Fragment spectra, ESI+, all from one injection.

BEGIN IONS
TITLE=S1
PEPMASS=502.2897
89.0584 8
114.0662 6 C4H8N3O+
137.0578 16 C6H7N3O+•
167.0692 6 C9H11O3+
236.1267 47 C13H18NO3+
237.1329 9
265.0822 8 C15H11N3O2+•
297.1150 7
306.2163 11 C17H28N3O2+
307.2034 11 C22H27O+
323.0986 7
499.2800 7
500.2566 7
502.2911 100 C27H40N3O6+ (precursor)
END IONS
Ion formula probably C27H40N3O6+. RT = 2.4 min

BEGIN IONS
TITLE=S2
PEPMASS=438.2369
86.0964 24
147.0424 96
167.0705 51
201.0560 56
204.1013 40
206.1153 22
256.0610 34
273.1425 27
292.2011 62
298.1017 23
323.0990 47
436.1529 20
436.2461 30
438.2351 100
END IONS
[M+H]+ of C25H31N3O4; best candidate, uncertain: Dicoumaroyl Spermidine, O=C(C=Cc1ccc(O)cc1)NCCCCNCCCNC(=O)C=Cc1ccc(O)cc1. RT = 2.4 min

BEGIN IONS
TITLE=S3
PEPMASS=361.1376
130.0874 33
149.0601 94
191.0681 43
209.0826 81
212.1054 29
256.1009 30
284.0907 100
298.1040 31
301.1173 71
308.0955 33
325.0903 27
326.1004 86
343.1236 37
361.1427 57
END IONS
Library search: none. No confident formula. Losses from the precursor: H2O + NH3 to 326.1004, C2H4O2 to 301.1173. RT = 2.4 min

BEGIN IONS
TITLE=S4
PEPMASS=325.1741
83.0872 10
93.0737 10
114.0646 9
126.0910 100 C7H12NO+
127.0927 9
136.0756 17 C8H10NO+
164.0694 18 C9H10NO2+
165.0524 11
182.0820 59
183.0764 10 C8H11N2O3+
200.0925 28
296.0847 10
308.1534 16
325.1771 18 C16H25N2O5+ (precursor)
END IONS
Ion formula probably C16H25N2O5+. The call may need more than this one scan. RT = 2.4 min

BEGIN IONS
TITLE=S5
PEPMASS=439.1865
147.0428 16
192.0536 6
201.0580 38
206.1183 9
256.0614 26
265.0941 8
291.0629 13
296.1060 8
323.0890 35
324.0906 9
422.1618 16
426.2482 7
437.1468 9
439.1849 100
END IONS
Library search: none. No confident formula. RT = 2.4 min

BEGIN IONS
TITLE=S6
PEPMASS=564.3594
84.0815 5
87.0454 6
89.0584 29 C4H9O2+ (piece *CCOCCO)
133.0849 19 C6H13O3+ (piece *CCOCCOCCO)
177.1127 11
193.0352 4
245.0925 6
303.1367 6
547.3319 47 C24H51O13+ (loss of NH3)
548.3325 12
561.2551 7
562.1968 10
562.3452 5
564.3583 100 C24H54NO13+ (precursor)
END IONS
[M+NH4]+ of C24H50O13, probably dodecaethylene glycol, OCCOCCOCCOCCOCCOCCOCCOCCOCCOCCOCCOCCO. RT = 2.5 min.
Structure candidates for C24H50O13 [M+NH4]+, most likely first: dodecaethylene glycol, OCCOCCOCCOCCOCCOCCOCCOCCOCCOCCOCCOCCO (0.83); something else (0.17)

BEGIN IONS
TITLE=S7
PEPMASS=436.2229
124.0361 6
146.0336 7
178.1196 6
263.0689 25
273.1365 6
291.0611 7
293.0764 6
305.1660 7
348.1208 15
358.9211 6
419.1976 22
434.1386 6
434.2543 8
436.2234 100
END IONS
Ion formula probably C25H30N3O4+. RT = 2.5 min

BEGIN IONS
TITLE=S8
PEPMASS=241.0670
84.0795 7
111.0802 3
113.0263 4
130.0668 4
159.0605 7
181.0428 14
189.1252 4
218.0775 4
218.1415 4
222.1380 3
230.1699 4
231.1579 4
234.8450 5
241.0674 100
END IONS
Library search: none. No confident formula. Low-mass fragments fit 111.0802 C7H11O+. RT = 2.5 min

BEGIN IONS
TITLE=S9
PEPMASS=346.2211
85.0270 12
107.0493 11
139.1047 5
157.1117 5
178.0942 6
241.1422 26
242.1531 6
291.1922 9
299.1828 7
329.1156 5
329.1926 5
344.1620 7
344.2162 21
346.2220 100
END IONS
Ion formula probably C17H32NO6+. The call may need more than this one scan. RT = 2.6 min

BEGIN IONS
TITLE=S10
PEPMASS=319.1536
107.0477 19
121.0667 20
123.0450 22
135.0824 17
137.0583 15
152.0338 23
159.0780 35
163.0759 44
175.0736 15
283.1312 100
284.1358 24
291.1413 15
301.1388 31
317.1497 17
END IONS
Likely formula C18H22O5 ([M+H]+, ion C18H23O5+). RT = 2.6 min

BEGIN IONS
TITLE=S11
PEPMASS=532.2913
126.0218 34 C2H8NO3S+
208.0639 72 C7H14NO4S+
209.1312 23 C16H17+
211.1460 46 C16H19+
335.2366 100 C24H31O+
336.2384 26
353.2455 26 C24H33O2+
460.2511 74 C26H38NO4S+ (loss of H8O4)
461.2510 30
478.2617 61 C26H40NO5S+ (loss of 3 H2O)
496.2757 22
514.2834 56 C26H44NO7S+ (loss of H2O)
515.2841 24
530.2679 28
END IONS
Likely formula C26H45NO8S ([M+H]+, ion C26H46NO8S+). Class: Steroids and steroid derivatives. RT = 2.6 min.
Structure candidates for C26H45NO8S [M+H]+, most likely first: CC(CCC(=O)NCCS(=O)(=O)O)C1CCC2C3C(O)CC4C(O)C(O)CCC4(C)C3CC(O)C12C (0.20); CCC12CCC(O)CC1C(O)C(O)C1C3CCC(C(C)CCC(=O)NCCS(=O)(=O)O)C3C(O)CC12 (0.16); something else (0.64)

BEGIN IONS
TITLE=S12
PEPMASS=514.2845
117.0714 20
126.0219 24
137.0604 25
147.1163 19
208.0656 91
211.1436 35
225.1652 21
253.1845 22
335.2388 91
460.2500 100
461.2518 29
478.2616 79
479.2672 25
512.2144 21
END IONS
Ion formula probably C26H44NO7S+. RT = 2.6 min

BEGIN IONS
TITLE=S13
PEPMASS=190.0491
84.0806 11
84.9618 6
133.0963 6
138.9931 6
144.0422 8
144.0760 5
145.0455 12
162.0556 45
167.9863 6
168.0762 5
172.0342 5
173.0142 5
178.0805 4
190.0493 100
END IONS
Ion formula C10H8NO3+; adduct and structure open. A better scan would help confirm this. RT = 2.6 min

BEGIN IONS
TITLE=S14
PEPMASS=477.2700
116.0692 46 C5H10NO2+
120.0786 25
136.0736 10
187.1435 77 C9H19N2O2+
215.1361 28
263.1398 100
321.1257 8
362.2038 50 C19H28N3O4+
363.2031 15 C23H27N2O2+
474.7175 11
475.2252 12
475.2791 8
475.7269 10
477.2674 51 C24H37N4O6+ (precursor)
END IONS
Ion formula probably C24H37N4O6+. A better scan would help confirm this. RT = 2.6 min

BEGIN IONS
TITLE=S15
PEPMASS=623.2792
136.0745 57 C8H10NO+
137.0619 16
146.0607 54
188.0699 85 C11H10NO2+
205.0945 66
206.1009 28 C8H16NO5+
273.1238 100 C18H15N3+•
301.1174 20
419.1876 32 C15H27N6O8+
539.9953 15
588.2440 41 C31H34N5O7+ (loss of H2O + NH3)
589.2593 16
606.2538 59 C31H36N5O8+ (loss of NH3)
607.2715 27
END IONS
Ion formula probably C31H39N6O8+. A better scan would help confirm this. RT = 2.7 min

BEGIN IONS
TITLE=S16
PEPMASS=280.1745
113.0593 100 C6H9O2+
114.0626 5
116.0698 4
146.0104 4
162.0348 4
177.1065 7
181.0752 5
182.0593 5
235.1557 4
263.1482 20 C12H23O6+ (loss of NH3)
264.1441 6 C11H22NO6+ (loss of CH4)
274.1363 4
275.8086 4
276.0384 4
END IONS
Likely formula C12H22O6 ([M+NH4]+, ion C12H26NO6+). A better scan would help confirm this. RT = 2.7 min.
Structure candidates for C12H22O6 [M+NH4]+, most likely first: C=C(C)C(=O)OCCOCCOCCOCCO (0.14); CC=CC(=O)OCCOCCOCCOCCO (0.08); O=C(OCCOCCOCCOCCO)C1CC1 (in silico) (0.04); CC(=O)CCCC(=O)OCCOCCOCCO (in silico) (0.03); something else (0.71)

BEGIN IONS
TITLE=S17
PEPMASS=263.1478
113.0594 100 C6H9O2+
123.1191 5
160.0547 9
175.0765 11
200.1230 4
201.0638 6
213.1036 5
219.0637 15
234.0755 4
239.0472 6
241.1201 4
252.0788 4
253.1248 4
263.1509 10
END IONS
Ion formula probably C12H23O6+. RT = 2.7 min

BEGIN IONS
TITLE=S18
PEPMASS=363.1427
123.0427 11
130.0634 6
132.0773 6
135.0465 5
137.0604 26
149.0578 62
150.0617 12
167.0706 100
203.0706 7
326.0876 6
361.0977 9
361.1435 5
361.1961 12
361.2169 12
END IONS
Likely formula C19H22O7 ([M+H]+, ion C19H23O7+). RT = 2.7 min

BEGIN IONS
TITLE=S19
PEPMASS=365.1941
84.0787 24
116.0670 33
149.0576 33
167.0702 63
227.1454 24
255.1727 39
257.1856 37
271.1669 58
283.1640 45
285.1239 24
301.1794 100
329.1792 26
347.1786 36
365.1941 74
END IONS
Likely formula C20H28O6 ([M+H]+, ion C20H29O6+). RT = 2.8 min

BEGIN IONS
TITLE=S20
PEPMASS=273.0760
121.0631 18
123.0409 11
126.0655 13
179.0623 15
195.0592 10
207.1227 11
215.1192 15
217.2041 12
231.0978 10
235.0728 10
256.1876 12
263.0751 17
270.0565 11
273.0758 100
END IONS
Ion formula probably C15H13O5+. A better scan would help confirm this. Some main peaks are unassigned, so the spectrum may be mixed. RT = 2.8 min

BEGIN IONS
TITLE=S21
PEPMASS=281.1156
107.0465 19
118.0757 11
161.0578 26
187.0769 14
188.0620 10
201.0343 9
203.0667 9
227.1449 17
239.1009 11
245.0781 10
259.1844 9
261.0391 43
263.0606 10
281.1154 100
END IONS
Ion formula C18H17O3+; adduct and structure open. A better scan would help confirm this. Some main peaks are unassigned, so the spectrum may be mixed. RT = 2.8 min

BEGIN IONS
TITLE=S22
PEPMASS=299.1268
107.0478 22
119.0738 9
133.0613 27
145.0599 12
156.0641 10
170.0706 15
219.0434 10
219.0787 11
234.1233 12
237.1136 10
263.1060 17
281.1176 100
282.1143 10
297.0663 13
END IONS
Ion formula C18H19O4+; adduct and structure open. RT = 2.8 min

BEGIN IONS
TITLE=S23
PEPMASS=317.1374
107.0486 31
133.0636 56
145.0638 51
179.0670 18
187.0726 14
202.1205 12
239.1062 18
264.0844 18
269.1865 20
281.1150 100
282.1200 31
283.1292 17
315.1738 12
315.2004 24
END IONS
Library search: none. No confident formula. Losses from the precursor: 2 H2O to 281.1150. RT = 2.8 min

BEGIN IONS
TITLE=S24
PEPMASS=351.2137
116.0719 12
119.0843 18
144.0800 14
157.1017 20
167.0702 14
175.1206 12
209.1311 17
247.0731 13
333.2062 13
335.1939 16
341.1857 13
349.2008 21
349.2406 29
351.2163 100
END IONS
Ion formula probably C20H31O5+. A better scan would help confirm this. RT = 2.8 min

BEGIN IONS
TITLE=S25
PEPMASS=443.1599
132.0512 9
142.0869 12
159.0545 12 C9H7N2O+
183.0376 8
208.0729 9 C7H15NO4P+
208.0993 8 C8H18NO3S+
261.1279 17
345.1394 11
345.1835 100 C16H29N2O4S+ (loss of H3PO4)
346.1809 17
359.1082 19
407.1210 8
441.2654 15
443.1599 89 C16H32N2O8PS+ (precursor)
END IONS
Likely formula C16H31N2O8PS ([M+H]+, ion C16H32N2O8PS+). Class: Carboxylic acids and derivatives. A better scan would help confirm this. RT = 2.8 min.
Structure candidates for C16H31N2O8PS [M+H]+, most likely first: CCCCC(=O)SCCNC(=O)CCNC(=O)C(O)C(C)(C)COP(=O)(O)O (in silico) (0.10); CC(C)CC(=O)SCCNC(=O)CCNC(=O)C(O)C(C)(C)COP(=O)(O)O (in silico) (0.04); something else (0.86)

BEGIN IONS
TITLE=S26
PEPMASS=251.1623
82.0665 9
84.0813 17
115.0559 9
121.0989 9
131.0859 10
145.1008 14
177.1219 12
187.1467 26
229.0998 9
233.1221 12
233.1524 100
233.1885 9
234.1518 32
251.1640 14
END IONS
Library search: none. No confident formula. Losses from the precursor: H2O to 233.1524, CH2O2 + H2O to 187.1467. Low-mass fragments fit 145.1008 C11H13+, 84.0813 C5H10N+. Possible markers: 84.0813 (lysine or pipecolate immonium). RT = 2.9 min

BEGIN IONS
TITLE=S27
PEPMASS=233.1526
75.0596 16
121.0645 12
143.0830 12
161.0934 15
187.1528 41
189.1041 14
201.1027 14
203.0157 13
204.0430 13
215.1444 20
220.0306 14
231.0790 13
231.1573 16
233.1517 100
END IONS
Ion formula probably C15H21O2+. Some main peaks are unassigned, so the spectrum may be mixed. RT = 2.9 min

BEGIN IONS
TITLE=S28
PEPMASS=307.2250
89.0588 11
113.0599 100 C6H9O2+
135.1175 11
137.0544 16
161.0639 10
166.0816 14
171.1190 14
271.2023 12
289.2157 38 C19H29O2+ (loss of H2O)
290.2179 12
292.1761 10
294.0702 11
296.1816 11
307.2230 23 C19H31O3+ (precursor)
END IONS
[M+H]+ of C19H30O3; best candidate, uncertain: Oxandrolone, CC12COC(=O)CC1CCC1C2CCC2(C)C1CCC2(C)O. RT = 2.9 min.
Structure candidates for C19H30O3 [M+H]+, most likely first: Oxandrolone, CC12COC(=O)CC1CCC1C2CCC2(C)C1CCC2(C)O (0.57); CC12CC(O)C3C(CCC4CC(O)CCC43C)C1CCC2=O (0.21); 3,17-Dihydroxyandrostan-11-one #, CC12CC(=O)C3C(CCC4CC(O)CCC43C)C1CCC2O (0.03); something else (0.19)

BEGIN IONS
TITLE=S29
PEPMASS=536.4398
137.0576 1
412.3153 1
448.3416 37 C27H46NO4+ (loss of C4H12N2)
449.3452 15
450.3477 2
465.3678 4 C27H49N2O4+ (loss of C4H9N)
466.3773 2 C30H48N3O+ (loss of CH10O3)
519.4164 18
520.4182 6
521.4231 2
534.1775 1
534.2774 6
534.4323 2
536.4413 100 C31H58N3O4+ (precursor)
END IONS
Likely formula C31H57N3O4 ([M+H]+, ion C31H58N3O4+). Class: Steroids and steroid derivatives. RT = 2.9 min.
Structure candidates for C31H57N3O4 [M+H]+, most likely first: CC(CCC(=O)NCCCNCCCCN)C1CCC2C3C(O)C(O)C4CC(O)CCC4(C)C3CCC12C (in silico) (0.13); Spermidine-CA, CC(CCC(=O)NCCCNCCCCN)C1CCC2C3C(O)CC4CC(O)CCC4(C)C3CC(O)C12C (in silico) (0.03); something else (0.84)

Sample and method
Source: Mus musculus
Mass spectrometer: maXis
Preparation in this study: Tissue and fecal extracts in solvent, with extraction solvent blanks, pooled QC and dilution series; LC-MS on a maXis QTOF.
Material: feces
Treatment: Streptococcus with saline
Title: CalTech murine model autism study
Tags: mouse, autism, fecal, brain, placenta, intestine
